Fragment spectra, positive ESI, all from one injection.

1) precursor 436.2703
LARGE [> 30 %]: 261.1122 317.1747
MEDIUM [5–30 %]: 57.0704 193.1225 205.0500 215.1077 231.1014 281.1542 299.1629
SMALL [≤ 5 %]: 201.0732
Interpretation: Ion formula probably C24H38NO6+. RT = 6.6 min.
Peak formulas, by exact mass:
  317.1747 C19H25O4+
  261.1122 C15H17O4+
  231.1014 C14H15O3+
  205.0500 C11H9O4+
  193.1225 C12H17O2+
  57.0704 C4H9+

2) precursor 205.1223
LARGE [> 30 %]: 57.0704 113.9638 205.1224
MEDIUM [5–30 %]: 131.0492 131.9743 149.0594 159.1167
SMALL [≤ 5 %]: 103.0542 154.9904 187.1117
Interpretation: Ion C13H17O2+, likely [M+H]+ of C13H16O2; structure open. RT = 6.7 min.
Peak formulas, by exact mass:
  205.1224 C13H17O2+ precursor
  187.1117 C13H15O+ loss of H2O
  159.1167 C12H15+ loss of CH2O2
  149.0594 C9H9O2+ loss of C4H8
  131.0492 C9H7O+ loss of C4H10O
  103.0542 C8H7+
  57.0704 C4H9+

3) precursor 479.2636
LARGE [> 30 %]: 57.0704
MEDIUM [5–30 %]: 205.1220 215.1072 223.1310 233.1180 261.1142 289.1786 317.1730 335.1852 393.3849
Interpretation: Ion C26H39O8+, likely [M+H]+ of C26H38O8; structure open. This ion alone may not settle the call. RT = 6.7 min.
Peak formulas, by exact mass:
  335.1852 C19H27O5+
  233.1180 C14H17O3+
  215.1072 C14H15O2+
  205.1220 C13H17O2+
  57.0704 C4H9+

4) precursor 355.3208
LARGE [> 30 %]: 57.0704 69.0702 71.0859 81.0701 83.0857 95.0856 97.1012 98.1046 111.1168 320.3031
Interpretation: Ion C22H43O3+, likely [M+H]+ of C22H42O3; structure open. RT = 6.7 min.
Peak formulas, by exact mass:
  111.1168 C8H15+
  97.1012 C7H13+
  95.0856 C7H11+
  83.0857 C6H11+
  81.0701 C6H9+
  71.0859 C5H11+
  69.0702 C5H9+
  57.0704 C4H9+

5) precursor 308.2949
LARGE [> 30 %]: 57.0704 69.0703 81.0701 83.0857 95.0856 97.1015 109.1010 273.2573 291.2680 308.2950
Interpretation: Ion C20H38NO+, likely [M+H]+ of C20H37NO; structure open. RT = 6.7 min.
Peak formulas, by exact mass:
  308.2950 C20H38NO+ precursor
  291.2680 C20H35O+ loss of NH3
  273.2573 C20H33+ loss of H2O + NH3
  109.1010 C8H13+
  97.1015 C7H13+
  95.0856 C7H11+
  83.0857 C6H11+
  81.0701 C6H9+
  69.0703 C5H9+
  57.0704 C4H9+

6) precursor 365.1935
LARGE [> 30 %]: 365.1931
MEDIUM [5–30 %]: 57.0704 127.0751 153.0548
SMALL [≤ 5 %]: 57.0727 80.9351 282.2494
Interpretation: Small ions: 153.0548 C8H9O3+, 127.0751 C7H11O2+, 57.0704 C4H9+. Ranked ion formulas (unconfirmed): C18H30NaO6+ (69% of fragment height). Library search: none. RT = 6.7 min

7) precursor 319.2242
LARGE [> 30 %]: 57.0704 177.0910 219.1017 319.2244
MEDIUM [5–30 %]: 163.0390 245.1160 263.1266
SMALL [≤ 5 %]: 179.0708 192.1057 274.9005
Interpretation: The ion is C18H32NaO3+. This ion alone may not settle the call. Much of the strong signal is not assigned to this ion. RT = 6.8 min

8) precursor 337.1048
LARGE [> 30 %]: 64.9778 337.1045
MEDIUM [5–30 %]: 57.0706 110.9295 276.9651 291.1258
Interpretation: Ion formula probably C18H18NaO5+. This scan alone may not settle the call. RT = 6.8 min

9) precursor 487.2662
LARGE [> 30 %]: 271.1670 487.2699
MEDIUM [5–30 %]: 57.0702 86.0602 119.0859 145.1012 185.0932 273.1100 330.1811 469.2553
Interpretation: Neutral losses: H2O to 469.2553. Small ions: 145.1012 C11H13+, 119.0859 C9H11+, 86.0602 C4H8NO+, 57.0702 C4H9+. Formula: undetermined. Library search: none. RT = 6.8 min

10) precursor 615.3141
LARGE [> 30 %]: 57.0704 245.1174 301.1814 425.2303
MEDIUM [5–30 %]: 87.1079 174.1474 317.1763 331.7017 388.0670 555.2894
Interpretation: Ion C32H48NaO10+, likely [M+Na]+ of C32H48O10; structure open. RT = 6.8 min.
Peak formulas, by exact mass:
  425.2303 C24H34NaO5+
  245.1174 C15H17O3+
  57.0704 C4H9+

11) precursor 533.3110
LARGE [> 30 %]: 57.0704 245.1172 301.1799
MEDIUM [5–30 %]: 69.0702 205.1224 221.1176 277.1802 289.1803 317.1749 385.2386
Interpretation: Ion C30H45O8+, likely [M+H]+ of C30H44O8; structure open. Class: Prenol lipids. RT = 6.9 min.
Peak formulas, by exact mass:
  385.2386 C24H33O4+
  317.1749 C19H25O4+
  301.1799 C19H25O3+
  289.1803 C18H25O3+
  277.1802 C17H25O3+
  245.1172 C15H17O3+
  221.1176 C13H17O3+
  205.1224 C13H17O2+
  69.0702 C5H9+
  57.0704 C4H9+

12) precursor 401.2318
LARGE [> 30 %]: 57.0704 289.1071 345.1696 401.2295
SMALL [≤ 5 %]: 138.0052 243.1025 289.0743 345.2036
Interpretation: Ion formula probably C24H33O5+. RT = 7.0 min.
Peak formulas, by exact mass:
  401.2295 C24H33O5+ precursor
  345.1696 C20H25O5+ loss of C4H8
  289.1071 C16H17O5+
  243.1025 C15H15O3+
  57.0704 C4H9+

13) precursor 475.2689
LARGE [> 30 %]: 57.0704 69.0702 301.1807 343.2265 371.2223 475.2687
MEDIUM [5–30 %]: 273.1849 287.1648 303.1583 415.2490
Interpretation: Neutral losses: C2H4O2 to 415.2490, C5H8O4 to 343.2265. Ranked ion formulas (unconfirmed): C27H39O7+ (80% of fragment height). Under C27H39O7+: peaks explained: 415.2490 C25H35O5+, 371.2223 C23H31O4+, 343.2265 C22H31O3+, 303.1583 C18H23O4+, 301.1807 C19H25O3+, 287.1648 C18H23O3+, 273.1849 C18H25O2+, 69.0702 C5H9+, 57.0704 C4H9+. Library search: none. RT = 7.0 min

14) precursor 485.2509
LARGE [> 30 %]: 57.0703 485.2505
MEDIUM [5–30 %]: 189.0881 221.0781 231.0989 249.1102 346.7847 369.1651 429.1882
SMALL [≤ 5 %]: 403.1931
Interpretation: Ion formula probably C26H38NaO7+. This scan alone may not settle the call. RT = 7.0 min.
Peak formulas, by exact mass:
  485.2505 C26H38NaO7+ precursor
  429.1882 C22H30NaO7+ loss of C4H8
  249.1102 C12H18NaO4+
  231.0989 C12H16NaO3+
  221.0781 C10H14NaO4+
  189.0881 C10H14NaO2+
  57.0703 C4H9+
Structure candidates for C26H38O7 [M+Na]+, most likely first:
  C=CC(=C)CCC1(C)C(C)CCC23C(OC(C)=O)OC(OC(C)=O)C2CC(OC(C)=O)CC13: 17%
  CC(=O)OC1C=C(C)C2C3CC(C)=CCCC(C)(OC(C)=O)C(O3)C2C1C(C)(C)OC(C)=O: 3%
  other: 80%

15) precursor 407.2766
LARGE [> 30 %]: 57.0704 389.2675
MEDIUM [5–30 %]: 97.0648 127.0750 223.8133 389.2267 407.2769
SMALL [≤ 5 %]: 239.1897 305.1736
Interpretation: Ion formula probably C22H40NaO5+. This ion alone may not settle the call. RT = 7.0 min.
Peak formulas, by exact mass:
  407.2769 C22H40NaO5+ precursor
  389.2675 C22H38NaO4+ loss of H2O
  305.1736 C16H26NaO4+
  127.0750 C7H11O2+
  97.0648 C6H9O+
  57.0704 C4H9+

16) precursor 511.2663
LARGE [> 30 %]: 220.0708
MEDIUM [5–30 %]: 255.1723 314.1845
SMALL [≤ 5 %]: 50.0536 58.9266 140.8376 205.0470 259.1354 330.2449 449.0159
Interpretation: Ion formula probably C28H40NaO7+. RT = 7.0 min.
Peak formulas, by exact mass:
  314.1845 C18H27NaO3+•
  255.1723 C16H24NaO+
  220.0708 C10H13NaO4+•
Structure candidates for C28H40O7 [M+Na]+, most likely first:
  Hydrocortisone buteprate, CCCC(=O)OC1(C(=O)COC(=O)CC)CCC2C3CCC4=CC(=O)CCC4(C)C3C(O)CC21C: 25%
  other: 75%

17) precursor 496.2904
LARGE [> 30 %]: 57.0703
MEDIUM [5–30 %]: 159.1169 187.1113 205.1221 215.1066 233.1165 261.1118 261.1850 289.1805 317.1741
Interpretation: Ion C26H42NO8+, likely [M+NH4]+ of C26H38O8; structure open. RT = 7.0 min.
Peak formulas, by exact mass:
  317.1741 C19H25O4+
  289.1805 C18H25O3+
  261.1850 C17H25O2+
  261.1118 C15H17O4+
  233.1165 C14H17O3+
  215.1066 C14H15O2+
  205.1221 C13H17O2+
  187.1113 C13H15O+
  159.1169 C12H15+
  57.0703 C4H9+

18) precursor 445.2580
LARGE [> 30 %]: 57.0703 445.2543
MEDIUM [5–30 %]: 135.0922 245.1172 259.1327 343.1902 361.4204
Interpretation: Ion formula probably C26H37O6+. RT = 7.0 min.
Peak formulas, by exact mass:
  445.2543 C26H37O6+ precursor
  343.1902 C21H27O4+
  259.1327 C16H19O3+
  245.1172 C15H17O3+
  57.0703 C4H9+

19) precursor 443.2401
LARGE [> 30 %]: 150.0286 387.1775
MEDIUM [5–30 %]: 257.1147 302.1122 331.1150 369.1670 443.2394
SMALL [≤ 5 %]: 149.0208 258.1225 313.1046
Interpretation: Ion C24H36NaO6+, likely [M+Na]+ of C24H36O6; structure open. RT = 7.1 min.
Peak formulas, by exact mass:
  443.2394 C24H36NaO6+ precursor
  387.1775 C20H28NaO6+ loss of C4H8
  369.1670 C20H26NaO5+ loss of C4H10O
  331.1150 C16H20NaO6+
  313.1046 C16H18NaO5+
  302.1122 C15H19NaO5+•
  257.1147 C14H18NaO3+
  149.0208 C6H6NaO3+

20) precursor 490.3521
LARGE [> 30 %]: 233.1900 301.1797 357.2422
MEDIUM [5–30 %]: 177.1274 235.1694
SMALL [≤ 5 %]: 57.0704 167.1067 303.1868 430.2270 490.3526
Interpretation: Ranked ion formulas (unconfirmed): C29H48NO5+ (78% of fragment height). Under C29H48NO5+: peaks explained: 357.2422 C23H33O3+, 301.1797 C19H25O3+, 235.1694 C15H23O2+, 233.1900 C16H25O+, 177.1274 C12H17O+, 167.1067 C10H15O2+. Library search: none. RT = 7.1 min

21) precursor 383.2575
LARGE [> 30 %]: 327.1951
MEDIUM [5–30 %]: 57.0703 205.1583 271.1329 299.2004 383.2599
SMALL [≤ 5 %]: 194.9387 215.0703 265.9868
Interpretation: Ion formula probably C23H36NaO3+. This ion alone may not settle the call. RT = 7.2 min

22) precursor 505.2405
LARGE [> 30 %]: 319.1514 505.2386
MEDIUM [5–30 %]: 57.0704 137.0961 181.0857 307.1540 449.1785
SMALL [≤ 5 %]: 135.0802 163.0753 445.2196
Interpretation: Neutral losses: C4H8 to 449.1785. Small ions: 137.0961 C9H13O+, 57.0704 C4H9+. Ranked ion formulas (unconfirmed): C25H38NaO9+ (90% of fragment height). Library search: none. RT = 7.2 min

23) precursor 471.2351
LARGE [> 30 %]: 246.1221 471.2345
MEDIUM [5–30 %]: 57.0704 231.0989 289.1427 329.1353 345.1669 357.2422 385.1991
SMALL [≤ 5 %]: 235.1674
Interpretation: Small ions: 57.0704 C4H9+. Formula: undetermined. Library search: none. RT = 7.2 min

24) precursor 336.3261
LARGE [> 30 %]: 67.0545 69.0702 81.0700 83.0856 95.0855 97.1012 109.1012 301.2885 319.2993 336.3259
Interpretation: A weak lead: FA 22:2 amide, C22H41NO, [M+H]+. RT = 7.2 min.
Peak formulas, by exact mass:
  336.3259 C22H42NO+ precursor
  319.2993 C22H39O+ loss of NH3
  301.2885 C22H37+ loss of H2O + NH3
  109.1012 C8H13+
  97.1012 C7H13+
  95.0855 C7H11+
  83.0856 C6H11+
  81.0700 C6H9+
  69.0702 C5H9+
  67.0545 C5H7+

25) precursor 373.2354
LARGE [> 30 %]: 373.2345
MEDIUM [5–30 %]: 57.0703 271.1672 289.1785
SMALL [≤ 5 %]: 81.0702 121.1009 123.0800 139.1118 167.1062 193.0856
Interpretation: Ion formula probably C21H34NaO4+. RT = 7.2 min.
Peak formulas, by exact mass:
  373.2345 C21H34NaO4+ precursor
  289.1785 C16H26NaO3+ loss of C5H8O
  271.1672 C16H24NaO2+
  193.0856 C11H13O3+
  167.1062 C10H15O2+
  139.1118 C9H15O+
  123.0800 C8H11O+
  121.1009 C9H13+
  81.0702 C6H9+
  57.0703 C4H9+

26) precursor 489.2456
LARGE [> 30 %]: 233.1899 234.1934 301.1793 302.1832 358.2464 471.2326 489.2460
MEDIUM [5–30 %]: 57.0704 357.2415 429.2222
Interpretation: The ion is C25H38NaO8+. This ion alone may not settle the call. RT = 7.2 min

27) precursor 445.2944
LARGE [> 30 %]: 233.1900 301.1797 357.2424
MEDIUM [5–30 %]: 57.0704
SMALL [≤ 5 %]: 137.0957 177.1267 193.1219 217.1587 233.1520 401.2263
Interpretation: The ion is C27H41O5+. This scan alone may not settle the call. RT = 7.2 min.
Peak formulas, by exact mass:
  357.2424 C23H33O3+ loss of C4H8O2
  301.1797 C19H25O3+
  233.1900 C16H25O+
  57.0704 C4H9+

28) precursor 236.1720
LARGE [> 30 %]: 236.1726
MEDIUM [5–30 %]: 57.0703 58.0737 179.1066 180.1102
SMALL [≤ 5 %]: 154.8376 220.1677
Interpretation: Neutral losses: C4H8 to 180.1102. Small ions: 57.0703 C4H9+. Formula: undetermined. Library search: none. RT = 7.3 min

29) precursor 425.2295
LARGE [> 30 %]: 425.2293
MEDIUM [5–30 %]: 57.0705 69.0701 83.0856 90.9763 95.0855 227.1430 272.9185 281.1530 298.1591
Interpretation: Ion formula probably C24H34NaO5+. This ion alone may not settle the call. RT = 7.3 min.
Peak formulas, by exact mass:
  425.2293 C24H34NaO5+ precursor
  281.1530 C19H21O2+
  227.1430 C16H19O+
  95.0855 C7H11+
  83.0856 C6H11+
  69.0701 C5H9+
  57.0705 C4H9+

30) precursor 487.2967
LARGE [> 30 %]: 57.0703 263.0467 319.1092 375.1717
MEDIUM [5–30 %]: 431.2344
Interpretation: Tentatively CC(C)(C)c1cc2c(c(C(C)(C)C)c1)OP(=O)(O)Oc1c(cc(C(C)(C)C)cc1C(C)(C)C)C2 (C29H43O4P, [M+H]+). Class: Organic phosphoric acids and derivatives. RT = 7.3 min.
Peak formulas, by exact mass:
  431.2344 C25H36O4P+ loss of C4H8
  375.1717 C21H28O4P+
  319.1092 C17H20O4P+
  263.0467 C13H12O4P+
  57.0703 C4H9+
Structure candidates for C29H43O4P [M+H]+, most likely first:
  CC(C)(C)c1cc2c(c(C(C)(C)C)c1)OP(=O)(O)Oc1c(cc(C(C)(C)C)cc1C(C)(C)C)C2: 54%
  CC(C)(C)c1ccc2c(C(C)(C)C)c1Cc1c(C(C)(C)C)ccc(c1C(C)(C)C)OP(=O)(O)O2: 4%
  COP1(=O)Oc2c(cc(C(C)(C)C)cc2C(C)(C)C)-c2cc(C(C)(C)C)cc(C(C)(C)C)c2O1: 4%
  CC(C)(C)c1cc2c(c(C(C)(C)C)c1)Cc1c(cc(C(C)(C)C)cc1C(C)(C)C)OP(=O)(O)O2: 4%
  other: 34%

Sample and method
Source given for the study: environmental samples
Acquired on: Q Exactive
Method: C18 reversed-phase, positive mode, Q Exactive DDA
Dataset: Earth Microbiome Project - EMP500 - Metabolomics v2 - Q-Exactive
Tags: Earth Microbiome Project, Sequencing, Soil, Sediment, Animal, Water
